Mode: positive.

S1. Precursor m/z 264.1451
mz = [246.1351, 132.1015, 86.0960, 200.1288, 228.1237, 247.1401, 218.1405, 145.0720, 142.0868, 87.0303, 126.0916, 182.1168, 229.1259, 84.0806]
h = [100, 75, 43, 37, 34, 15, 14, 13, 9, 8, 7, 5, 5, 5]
annotation = ["", "C6H14NO2+", "C5H12N+", "C10H18NO3+", "C11H18NO4+", "", "", "", "C7H12NO2+", "", "C7H12NO+", "C10H16NO2+", "", "C5H10N+"]
ID: C11H22NO6+; most likely C11H21NO6 as [M+H]+. No structure assigned. Class: Carboxylic acids and derivatives. RT = 0.5 min.
Candidates for C11H21NO6 [M+H]+, with the chance of each: CC(C)CC(NCC(=O)C(O)C(O)CO)C(=O)O 8%; CC(C)CC(NC1OC(CO)C(O)C1O)C(=O)O (in silico) 3%; CC(C)CC(NC(=O)CC(O)C(O)CO)C(=O)O (in silico) 3%; none of these 86%

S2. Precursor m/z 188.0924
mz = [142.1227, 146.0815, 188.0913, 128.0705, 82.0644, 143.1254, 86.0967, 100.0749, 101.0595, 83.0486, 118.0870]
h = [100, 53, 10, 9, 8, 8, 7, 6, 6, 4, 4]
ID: Composition C8H14NO4+; not identified further. Much of the strong signal is not assigned to this ion. RT = 0.6 min

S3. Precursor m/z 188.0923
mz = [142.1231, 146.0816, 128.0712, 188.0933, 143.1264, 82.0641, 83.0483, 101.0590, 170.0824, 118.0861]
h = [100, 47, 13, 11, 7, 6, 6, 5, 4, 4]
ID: Composition C8H14NO4+; not identified further. A better scan would help confirm this. Much of the strong signal is not assigned to this ion. RT = 0.6 min

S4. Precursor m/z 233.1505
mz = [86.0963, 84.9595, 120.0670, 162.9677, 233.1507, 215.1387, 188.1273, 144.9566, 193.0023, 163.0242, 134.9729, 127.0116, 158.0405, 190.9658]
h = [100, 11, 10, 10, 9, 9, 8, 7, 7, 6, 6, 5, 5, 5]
annotation = ["C5H12N+", "", "", "", "C10H21N2O4+ (precursor)", "C10H19N2O3+", "C9H18NO3+", "", "", "", "", "", "", ""]
ID: C10H21N2O4+; most likely C10H20N2O4 as [M+H]+. No structure assigned. Class: Carboxylic acids and derivatives. RT = 0.6 min

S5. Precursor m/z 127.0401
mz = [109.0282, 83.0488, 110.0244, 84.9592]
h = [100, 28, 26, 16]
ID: Precursor loses H2O to 109.0282. Small ions: 109.0282 C6H5O2+. RT = 0.6 min

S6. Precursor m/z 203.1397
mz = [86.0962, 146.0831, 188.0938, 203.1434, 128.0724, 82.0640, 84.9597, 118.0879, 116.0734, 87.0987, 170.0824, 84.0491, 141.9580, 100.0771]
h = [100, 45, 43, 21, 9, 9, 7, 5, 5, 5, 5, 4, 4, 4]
annotation = ["C5H12N+", "", "", "", "", "", "", "", "", "", "", "", "", ""]
ID: C9H19N2O3+; most likely C9H18N2O3 as [M+H]+. No structure assigned. Class: Carboxylic acids and derivatives. RT = 0.7 min

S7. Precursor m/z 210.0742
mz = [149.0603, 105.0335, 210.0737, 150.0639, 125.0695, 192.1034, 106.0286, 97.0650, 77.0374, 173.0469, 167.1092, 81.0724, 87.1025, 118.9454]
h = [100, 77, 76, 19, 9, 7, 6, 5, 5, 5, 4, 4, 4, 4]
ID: Composition C8H13NNaO4+; not identified further. This ion alone may not settle the call. RT = 0.7 min

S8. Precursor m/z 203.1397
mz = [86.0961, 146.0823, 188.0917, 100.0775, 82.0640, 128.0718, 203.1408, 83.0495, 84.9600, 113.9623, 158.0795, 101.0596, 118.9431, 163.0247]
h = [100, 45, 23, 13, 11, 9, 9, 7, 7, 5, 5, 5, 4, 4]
annotation = ["C5H12N+", "", "", "", "", "", "C9H19N2O3+ (precursor)", "C5H7O+", "", "", "", "C5H9O2+", "", ""]
ID: Tentative composition C9H19N2O3+. Class: Carboxylic acids and derivatives. RT = 0.7 min

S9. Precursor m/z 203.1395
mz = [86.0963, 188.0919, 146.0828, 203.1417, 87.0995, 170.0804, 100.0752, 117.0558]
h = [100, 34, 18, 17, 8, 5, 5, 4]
annotation = ["C5H12N+", "", "", "", "", "", "C5H10NO+", ""]
ID: C9H19N2O3+; most likely C9H18N2O3 as [M+H]+. No structure assigned. Class: Carboxylic acids and derivatives. RT = 0.7 min.
Candidates for C9H18N2O3 [M+H]+, with the chance of each: Leu-ala, CC(C)CC(N)C(=O)NC(C)C(=O)O 14%; Ala-Ile, CCC(C)C(NC(=O)C(C)N)C(=O)O 4%; none of these 82%

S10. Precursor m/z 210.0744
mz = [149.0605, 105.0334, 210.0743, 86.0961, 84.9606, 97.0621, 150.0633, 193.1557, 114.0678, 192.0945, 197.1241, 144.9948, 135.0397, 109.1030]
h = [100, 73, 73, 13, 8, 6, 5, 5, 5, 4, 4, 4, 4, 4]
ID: Composition C8H13NNaO4+; not identified further. This ion alone may not settle the call. RT = 0.7 min

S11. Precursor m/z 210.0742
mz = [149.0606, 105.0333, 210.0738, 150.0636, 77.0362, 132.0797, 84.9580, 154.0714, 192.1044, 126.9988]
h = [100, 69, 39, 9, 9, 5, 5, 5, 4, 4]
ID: Composition C8H13NNaO4+; not identified further. This ion alone may not settle the call. RT = 0.7 min

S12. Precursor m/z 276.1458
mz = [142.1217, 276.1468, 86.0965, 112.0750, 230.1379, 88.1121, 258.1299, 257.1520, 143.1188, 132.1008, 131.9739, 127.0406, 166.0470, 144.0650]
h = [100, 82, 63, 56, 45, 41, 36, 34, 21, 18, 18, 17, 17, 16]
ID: Small ions: 88.1121 C5H14N+, 86.0965 C5H12N+. RT = 0.7 min

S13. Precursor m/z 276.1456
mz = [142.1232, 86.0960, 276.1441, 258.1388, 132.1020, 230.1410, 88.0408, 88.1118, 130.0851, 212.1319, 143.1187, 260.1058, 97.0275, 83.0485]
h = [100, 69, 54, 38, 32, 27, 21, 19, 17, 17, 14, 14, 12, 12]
annotation = ["C8H16NO+", "C5H12N+", "C12H22NO6+ (precursor)", "", "C6H14NO2+", "", "", "C5H14N+", "", "", "", "", "C5H5O2+", "C5H7O+"]
ID: Composition C12H22NO6+; not identified further. A better scan would help confirm this. RT = 0.7 min

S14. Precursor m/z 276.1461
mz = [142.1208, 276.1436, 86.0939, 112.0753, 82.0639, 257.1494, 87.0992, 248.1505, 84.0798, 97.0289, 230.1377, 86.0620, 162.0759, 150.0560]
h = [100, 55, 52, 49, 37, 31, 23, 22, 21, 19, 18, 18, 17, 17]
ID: Tentative composition C12H22NO6+. A better scan would help confirm this. RT = 0.7 min

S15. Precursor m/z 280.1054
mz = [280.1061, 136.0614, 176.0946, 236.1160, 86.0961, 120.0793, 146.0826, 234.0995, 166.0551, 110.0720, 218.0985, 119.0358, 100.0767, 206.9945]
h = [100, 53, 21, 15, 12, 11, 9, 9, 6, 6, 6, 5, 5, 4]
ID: Precursor loses CO2 to 236.1160, CH2O2 to 234.0995. Small ions: 86.0961 C5H12N+. RT = 0.7 min

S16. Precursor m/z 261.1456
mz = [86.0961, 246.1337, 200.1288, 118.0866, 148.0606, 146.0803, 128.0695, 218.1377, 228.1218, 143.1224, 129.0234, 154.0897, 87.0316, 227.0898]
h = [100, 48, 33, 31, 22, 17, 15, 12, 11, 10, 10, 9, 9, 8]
annotation = ["C5H12N+", "", "C10H18NO3+", "C5H12NO2+", "C5H10NO4+", "C6H12NO3+", "", "", "", "", "", "", "", ""]
ID: C11H21N2O5+; most likely C11H20N2O5 as [M+H]+. No structure assigned. Class: Carboxylic acids and derivatives. A better scan would help confirm this. RT = 0.8 min

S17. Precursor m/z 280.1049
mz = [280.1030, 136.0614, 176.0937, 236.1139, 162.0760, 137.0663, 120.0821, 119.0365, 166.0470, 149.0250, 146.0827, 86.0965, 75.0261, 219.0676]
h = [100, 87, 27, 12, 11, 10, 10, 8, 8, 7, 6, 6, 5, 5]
annotation = ["C11H14N5O4+ (precursor)", "", "C8H10N5+", "C10H14N5O2+", "", "", "", "", "", "", "", "", "", ""]
ID: [M+H]+ of C11H13N5O4; best candidate, uncertain: decoyinine, C=C1OC(CO)(n2cnc3c(N)ncnc32)C(O)C1O. Class: Imidazopyrimidines. RT = 0.8 min.
Candidates for C11H13N5O4 [M+H]+, with the chance of each: decoyinine, C=C1OC(CO)(n2cnc3c(N)ncnc32)C(O)C1O 58%; none of these 42%

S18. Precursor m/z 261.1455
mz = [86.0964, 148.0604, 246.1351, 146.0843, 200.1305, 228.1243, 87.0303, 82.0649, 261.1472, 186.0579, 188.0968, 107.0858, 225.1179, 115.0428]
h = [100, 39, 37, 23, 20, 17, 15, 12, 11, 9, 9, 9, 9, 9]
annotation = ["C5H12N+", "C5H10NO4+", "", "C9H10N2+•", "", "", "", "C5H8N+", "C11H21N2O5+ (precursor)", "", "", "C8H11+", "", ""]
ID: [M+H]+ of C11H20N2O5; a weak lead is Leu-Glu, CC(C)CC(N)C(=O)NC(CCC(=O)O)C(=O)O or something close to it. Class: Carboxylic acids and derivatives. RT = 0.8 min

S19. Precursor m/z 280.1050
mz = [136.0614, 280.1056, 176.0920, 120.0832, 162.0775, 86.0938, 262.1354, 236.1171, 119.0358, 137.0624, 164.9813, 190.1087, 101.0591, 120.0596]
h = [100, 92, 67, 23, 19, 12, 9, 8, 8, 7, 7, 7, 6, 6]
annotation = ["", "C11H14N5O4+ (precursor)", "", "", "C7H8N5+", "", "", "", "C5H3N4+", "", "", "C9H12N5+", "C5H9O2+", ""]
ID: Tentative composition C11H14N5O4+. RT = 0.8 min.
Candidates for C11H13N5O4 [M+H]+, with the chance of each: decoyinine, C=C1OC(CO)(n2cnc3c(N)ncnc32)C(O)C1O 26%; none of these 74%

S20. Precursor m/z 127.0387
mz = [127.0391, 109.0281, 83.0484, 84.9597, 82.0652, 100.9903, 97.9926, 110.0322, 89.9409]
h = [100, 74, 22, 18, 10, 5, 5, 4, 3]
annotation = ["C6H7O3+ (precursor)", "C6H5O2+", "C5H7O+", "", "", "", "", "", ""]
ID: Tentative composition C6H7O3+. A better scan would help confirm this. RT = 0.8 min

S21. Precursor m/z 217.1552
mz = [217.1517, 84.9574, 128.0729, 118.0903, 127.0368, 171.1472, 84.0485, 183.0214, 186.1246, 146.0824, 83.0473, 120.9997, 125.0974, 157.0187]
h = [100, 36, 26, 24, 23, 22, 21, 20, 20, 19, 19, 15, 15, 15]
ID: No confident match or formula. RT = 0.8 min

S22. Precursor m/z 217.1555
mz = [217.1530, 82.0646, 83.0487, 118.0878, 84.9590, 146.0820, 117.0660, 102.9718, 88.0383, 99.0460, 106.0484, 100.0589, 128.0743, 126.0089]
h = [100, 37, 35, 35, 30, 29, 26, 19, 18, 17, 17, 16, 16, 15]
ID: Small ions: 117.0660 C4H9N2O2+, 82.0646 C5H8N+. RT = 0.8 min

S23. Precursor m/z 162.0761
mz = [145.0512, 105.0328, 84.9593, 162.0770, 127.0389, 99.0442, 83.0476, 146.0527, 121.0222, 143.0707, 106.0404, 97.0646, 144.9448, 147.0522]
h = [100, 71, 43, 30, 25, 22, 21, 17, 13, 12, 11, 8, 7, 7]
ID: Composition C6H12NO4+; not identified further. A better scan would help confirm this. Much of the strong signal is not assigned to this ion. RT = 0.8 min

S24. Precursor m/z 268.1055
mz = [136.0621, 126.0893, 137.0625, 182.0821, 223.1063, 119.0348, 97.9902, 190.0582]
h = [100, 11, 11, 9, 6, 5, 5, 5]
annotation = ["C5H6N5+", "", "", "", "", "", "", ""]
ID: Tentative composition C10H14N5O4+. RT = 0.8 min.
Candidates for C10H13N5O4 [M+H]+, with the chance of each: Adenosine, Nc1ncnc2c1ncn2C1OC(CO)C(O)C1O 18%; none of these 82%

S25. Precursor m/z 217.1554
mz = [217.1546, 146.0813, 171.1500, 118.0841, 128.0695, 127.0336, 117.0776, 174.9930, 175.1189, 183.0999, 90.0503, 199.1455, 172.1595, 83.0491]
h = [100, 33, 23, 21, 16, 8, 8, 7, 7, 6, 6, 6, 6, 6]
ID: Tentative composition C10H21N2O3+. RT = 0.8 min

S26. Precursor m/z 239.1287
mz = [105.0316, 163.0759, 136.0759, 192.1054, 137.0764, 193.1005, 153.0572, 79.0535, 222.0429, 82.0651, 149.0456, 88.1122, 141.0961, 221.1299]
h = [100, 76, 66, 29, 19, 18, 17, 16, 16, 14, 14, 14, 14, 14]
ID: Composition C13H19O4+; not identified further. A better scan would help confirm this. Much of the strong signal is not assigned to this ion. RT = 0.8 min

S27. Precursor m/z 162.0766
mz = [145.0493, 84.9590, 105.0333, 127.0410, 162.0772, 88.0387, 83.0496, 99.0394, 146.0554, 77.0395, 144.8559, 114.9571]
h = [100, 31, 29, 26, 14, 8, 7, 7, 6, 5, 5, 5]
annotation = ["C6H9O4+", "", "", "", "C6H12NO4+ (precursor)", "", "C5H7O+", "", "", "", "", ""]
ID: Composition C6H12NO4+; not identified further. A better scan would help confirm this. RT = 0.8 min

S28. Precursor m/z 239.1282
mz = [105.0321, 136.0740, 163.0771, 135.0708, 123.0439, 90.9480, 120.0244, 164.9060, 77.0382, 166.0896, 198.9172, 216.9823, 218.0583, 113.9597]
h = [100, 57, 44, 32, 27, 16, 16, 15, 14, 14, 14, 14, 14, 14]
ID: Tentative composition C13H19O4+. Much of the strong signal is not assigned to this ion. RT = 0.8 min

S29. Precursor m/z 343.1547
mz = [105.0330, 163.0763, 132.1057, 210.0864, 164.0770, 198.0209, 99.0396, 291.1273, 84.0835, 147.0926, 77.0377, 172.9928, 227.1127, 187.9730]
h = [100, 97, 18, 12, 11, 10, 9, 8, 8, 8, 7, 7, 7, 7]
annotation = ["C7H5O+", "C10H11O2+", "", "", "", "", "", "", "", "", "C6H5+", "", "", ""]
ID: [M+H]+ of C20H22O5; probably Di(propylene glycol) dibenzoate, CC(COCC(C)OC(=O)c1ccccc1)OC(=O)c1ccccc1 or a near isomer. Class: Benzene and substituted derivatives. RT = 0.8 min.
Candidates for C20H22O5 [M+H]+, with the chance of each: Di(propylene glycol) dibenzoate, CC(COCC(C)OC(=O)c1ccccc1)OC(=O)c1ccccc1 43%; 2-(2-benzoyloxypropoxy)propyl benzoate, CC(COC(=O)c1ccccc1)OCC(C)OC(=O)c1ccccc1 12%; 3-(2-benzoyloxypropoxy)propyl benzoate, CC(COCCCOC(=O)c1ccccc1)OC(=O)c1ccccc1 11%; 3-(3-benzoyloxypropoxy)propyl benzoate, O=C(OCCCOCCCOC(=O)c1ccccc1)c1ccccc1 8%; none of these 26%

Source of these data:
Species: Homo sapiens
MS platform: maXis
Clinical group: rotavirus vaccine non-responder
Treatment: antibiotic use: <1 month
Cesarean delivery: No
Material: stool
Extract: 90% ethanol
Project: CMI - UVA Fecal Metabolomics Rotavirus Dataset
